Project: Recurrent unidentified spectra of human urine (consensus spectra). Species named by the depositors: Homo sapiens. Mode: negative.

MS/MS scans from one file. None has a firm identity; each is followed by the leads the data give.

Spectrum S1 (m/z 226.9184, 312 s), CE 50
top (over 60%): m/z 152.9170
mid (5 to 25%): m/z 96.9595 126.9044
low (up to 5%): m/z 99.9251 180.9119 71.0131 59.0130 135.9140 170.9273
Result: Likely inorganic or metal-containing ion.

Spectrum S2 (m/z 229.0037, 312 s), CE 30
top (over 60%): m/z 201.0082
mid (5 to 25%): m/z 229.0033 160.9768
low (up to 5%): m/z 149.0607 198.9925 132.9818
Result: Formula candidates: C6H5N4O4S-, score 0.50; C5H11O6P2-, score 0.44. Losses from the precursor: CO to 201.0082.

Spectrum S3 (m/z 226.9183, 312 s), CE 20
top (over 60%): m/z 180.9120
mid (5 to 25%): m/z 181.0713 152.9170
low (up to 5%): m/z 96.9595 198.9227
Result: Likely inorganic or metal-containing ion.

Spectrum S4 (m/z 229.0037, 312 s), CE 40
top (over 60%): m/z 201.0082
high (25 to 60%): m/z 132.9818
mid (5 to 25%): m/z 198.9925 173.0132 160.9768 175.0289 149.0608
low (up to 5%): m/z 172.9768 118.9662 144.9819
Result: Formula candidates: C6H5N4O4S-, score 0.69. If right, neutral C6H6N4O4S, [M-H]-. Assuming C6H5N4O4S-: fragment formulas: 201.0082 C5H5N4O3S-, 198.9925 C5H3N4O3S-, 173.0132 C4H5N4O2S-. Losses from the precursor: CO to 201.0082, CH2O to 198.9925.

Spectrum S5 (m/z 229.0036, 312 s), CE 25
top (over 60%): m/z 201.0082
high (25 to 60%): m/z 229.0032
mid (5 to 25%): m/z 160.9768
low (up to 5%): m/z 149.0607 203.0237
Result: Formula candidates: C5H9O8S-, score 0.47. Losses from the precursor: CO to 201.0082.

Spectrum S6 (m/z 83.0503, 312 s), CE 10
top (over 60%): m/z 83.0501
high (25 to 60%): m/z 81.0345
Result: Likely formula C5H8O ([M-H]-, ion C5H7O-).

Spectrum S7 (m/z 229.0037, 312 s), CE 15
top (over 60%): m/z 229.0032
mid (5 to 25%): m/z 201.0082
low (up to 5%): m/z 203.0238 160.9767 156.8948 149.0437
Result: Formula candidates: C6H5N4O4S-, score 0.49; C5H11O6P2-, score 0.32; C5H9O8S-, score 0.12. Losses from the precursor: CO to 201.0082.

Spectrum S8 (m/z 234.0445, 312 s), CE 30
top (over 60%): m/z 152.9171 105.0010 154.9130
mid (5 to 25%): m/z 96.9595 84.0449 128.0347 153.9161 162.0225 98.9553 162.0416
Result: Likely formula C8H13NO5S ([M-H]-, ion C8H12NO5S-). Some main peaks are unassigned, so the spectrum may be mixed.

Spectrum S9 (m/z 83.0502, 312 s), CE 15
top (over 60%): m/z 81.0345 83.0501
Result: Likely formula C5H8O ([M-H]-, ion C5H7O-).

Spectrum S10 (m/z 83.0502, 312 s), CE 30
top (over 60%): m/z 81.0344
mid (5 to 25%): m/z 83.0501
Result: The ion is C5H7O-. This scan alone may not settle the call.

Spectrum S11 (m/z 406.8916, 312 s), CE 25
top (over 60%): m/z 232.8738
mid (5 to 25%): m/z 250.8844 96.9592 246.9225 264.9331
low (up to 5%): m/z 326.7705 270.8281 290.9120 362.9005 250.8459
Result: Likely inorganic or metal-containing ion.

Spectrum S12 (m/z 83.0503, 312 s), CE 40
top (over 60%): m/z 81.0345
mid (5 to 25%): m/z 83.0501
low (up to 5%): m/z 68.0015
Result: Likely formula C5H8O ([M-H]-, ion C5H7O-).

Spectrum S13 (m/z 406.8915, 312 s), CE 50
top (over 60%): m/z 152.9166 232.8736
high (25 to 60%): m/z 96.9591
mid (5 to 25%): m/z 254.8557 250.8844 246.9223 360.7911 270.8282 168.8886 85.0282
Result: Likely inorganic or metal-containing ion. This scan alone may not settle the call.

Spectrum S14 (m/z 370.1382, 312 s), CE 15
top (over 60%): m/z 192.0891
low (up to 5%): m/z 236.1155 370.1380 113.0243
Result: Formula candidates: C13H24NO11-, score 0.22.

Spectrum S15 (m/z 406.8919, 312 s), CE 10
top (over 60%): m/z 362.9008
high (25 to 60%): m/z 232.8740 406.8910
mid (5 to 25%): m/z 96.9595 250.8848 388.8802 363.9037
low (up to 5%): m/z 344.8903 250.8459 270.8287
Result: Likely inorganic or metal-containing ion.

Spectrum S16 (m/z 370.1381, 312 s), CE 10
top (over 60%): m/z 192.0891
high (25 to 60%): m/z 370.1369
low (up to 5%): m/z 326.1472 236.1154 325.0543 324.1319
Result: Formula candidates: C13H24NO11-, score 0.18.

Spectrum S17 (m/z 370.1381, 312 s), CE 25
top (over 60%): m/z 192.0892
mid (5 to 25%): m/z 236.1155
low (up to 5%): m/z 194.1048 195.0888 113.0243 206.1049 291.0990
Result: Formula candidates: C13H24NO11-, score 0.15.

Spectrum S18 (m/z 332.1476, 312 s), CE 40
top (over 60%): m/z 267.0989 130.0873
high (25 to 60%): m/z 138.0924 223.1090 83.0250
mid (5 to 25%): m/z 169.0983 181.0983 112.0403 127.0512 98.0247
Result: Likely formula C13H23N3O7 ([M-H]-, ion C13H22N3O7-). Class: Polypeptides. This scan alone may not settle the call.
Fragment ions: m/z 83.0250 C3H3N2O-; m/z 98.0247 C4H4NO2-; m/z 112.0403 C5H6NO2-; m/z 127.0512 C5H7N2O2-; m/z 130.0873 C6H12NO2-; m/z 138.0924 C8H12NO- (loss of C5H10N2O6); m/z 169.0983 C8H13N2O2- (loss of C5H9NO5); m/z 181.0983 C9H13N2O2- (loss of C4H9NO5); m/z 223.1090 C11H15N2O3- (loss of C2H7NO4); m/z 267.0989 C12H15N2O5- (loss of CH7NO2)

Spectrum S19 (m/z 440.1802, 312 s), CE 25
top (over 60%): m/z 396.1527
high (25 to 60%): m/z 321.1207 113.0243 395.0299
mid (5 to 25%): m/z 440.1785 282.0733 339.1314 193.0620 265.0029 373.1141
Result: By mass alone: 113.0243 C5H5O3-.

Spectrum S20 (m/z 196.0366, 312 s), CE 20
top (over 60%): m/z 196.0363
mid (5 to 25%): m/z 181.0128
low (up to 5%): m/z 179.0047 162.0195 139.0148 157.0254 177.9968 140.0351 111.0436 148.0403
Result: Ion formula probably C7H6N3O4-.
Structure candidates for C7H7N3O4 [M-H]-, most likely first: 4,6-dimethyl-1H-[1,3]oxazolo[5,4-d]pyrimidine-2,5,7-trione, Cn1c(=O)c2[nH]c(=O)oc2n(C)c1=O, p=34%; other, p=66%
Fragment ions: m/z 111.0436 C4H5N3O-•; m/z 139.0148 C5H3N2O3- (loss of C2H3NO); m/z 140.0351 C6H6NO3- (loss of CN2O); m/z 157.0254 C5H5N2O4- (loss of C2HN); m/z 196.0363 C7H6N3O4- (precursor)

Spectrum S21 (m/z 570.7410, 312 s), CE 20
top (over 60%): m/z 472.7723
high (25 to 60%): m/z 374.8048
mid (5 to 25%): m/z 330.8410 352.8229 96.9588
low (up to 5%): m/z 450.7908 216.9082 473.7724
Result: Likely inorganic or metal-containing ion.

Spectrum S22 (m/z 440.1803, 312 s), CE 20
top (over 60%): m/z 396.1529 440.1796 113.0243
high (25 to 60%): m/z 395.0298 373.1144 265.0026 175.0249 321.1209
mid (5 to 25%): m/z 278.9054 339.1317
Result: By mass alone: 113.0243 C5H5O3-.

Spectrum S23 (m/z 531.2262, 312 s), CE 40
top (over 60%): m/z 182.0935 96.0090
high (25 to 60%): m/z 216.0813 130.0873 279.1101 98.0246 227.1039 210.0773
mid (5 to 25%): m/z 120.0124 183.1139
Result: By mass alone: 98.0246 C4H4NO2-, 96.0090 C4H2NO2-.

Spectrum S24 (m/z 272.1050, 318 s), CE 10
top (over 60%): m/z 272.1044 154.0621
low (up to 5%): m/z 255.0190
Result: Likely O=C(Cc1ccccc1)NC(Cc1cnc[nH]1)C(=O)O (C14H15N3O3, [M-H]-).
Structure candidates for C14H15N3O3 [M-H]-, most likely first: O=C(Cc1ccccc1)NC(Cc1cnc[nH]1)C(=O)O, p=89%; other, p=11%
Fragment ions: m/z 154.0621 C6H8N3O2- (loss of C8H6O); m/z 272.1044 C14H14N3O3- (precursor)

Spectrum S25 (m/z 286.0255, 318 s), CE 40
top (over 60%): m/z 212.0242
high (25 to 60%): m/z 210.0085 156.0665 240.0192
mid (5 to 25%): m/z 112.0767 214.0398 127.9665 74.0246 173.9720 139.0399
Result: Formula candidates: C7H14NO7P2-, score 0.27; C7H12NO9S-, score 0.19. Losses from the precursor: CH2O2 to 240.0192, C2H2O3 to 212.0242. By mass alone: 74.0246 C2H4NO2-.

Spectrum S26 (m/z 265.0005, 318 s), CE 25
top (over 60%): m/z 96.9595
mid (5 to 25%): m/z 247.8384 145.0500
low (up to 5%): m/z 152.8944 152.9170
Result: Likely inorganic or metal-containing ion.

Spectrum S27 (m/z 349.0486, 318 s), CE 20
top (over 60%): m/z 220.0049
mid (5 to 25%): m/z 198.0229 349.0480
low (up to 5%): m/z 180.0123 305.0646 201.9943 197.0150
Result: Ion formula probably C13H14N2NaO6S-. Class: Carboxylic acids and derivatives. Another ion of the same compound would help confirm this.
Fragment ions: m/z 180.0123 C8H6NO2S- (loss of C5H8NNaO4); m/z 198.0229 C8H8NO3S- (loss of C5H6NNaO3); m/z 220.0049 C8H7NNaO3S- (loss of C5H7NO3); m/z 349.0480 C13H14N2NaO6S- (precursor)

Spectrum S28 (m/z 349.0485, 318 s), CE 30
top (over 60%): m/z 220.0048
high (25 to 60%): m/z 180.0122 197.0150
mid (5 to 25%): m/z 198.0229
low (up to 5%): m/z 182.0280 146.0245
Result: Ion formula probably C13H14N2NaO6S-. Class: Carboxylic acids and derivatives. Another ion of the same compound would help confirm this.
Fragment ions: m/z 180.0122 C8H6NO2S- (loss of C5H8NNaO4); m/z 197.0150 C9H6N2NaS- (loss of C4H8O6); m/z 198.0229 C8H8NO3S- (loss of C5H6NNaO3); m/z 220.0048 C8H7NNaO3S- (loss of C5H7NO3)

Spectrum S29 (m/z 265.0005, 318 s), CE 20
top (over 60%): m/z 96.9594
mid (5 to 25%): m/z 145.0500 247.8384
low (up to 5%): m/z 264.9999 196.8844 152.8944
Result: Likely inorganic or metal-containing ion.

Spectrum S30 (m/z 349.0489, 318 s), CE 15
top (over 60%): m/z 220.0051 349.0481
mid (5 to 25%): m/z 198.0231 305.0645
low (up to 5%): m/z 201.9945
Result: Ion formula probably C13H14N2NaO6S-. Class: Carboxylic acids and derivatives. Another ion of the same compound would help confirm this.
Fragment ions: m/z 198.0231 C8H8NO3S- (loss of C5H6NNaO3); m/z 220.0051 C8H7NNaO3S- (loss of C5H7NO3); m/z 349.0481 C13H14N2NaO6S- (precursor)
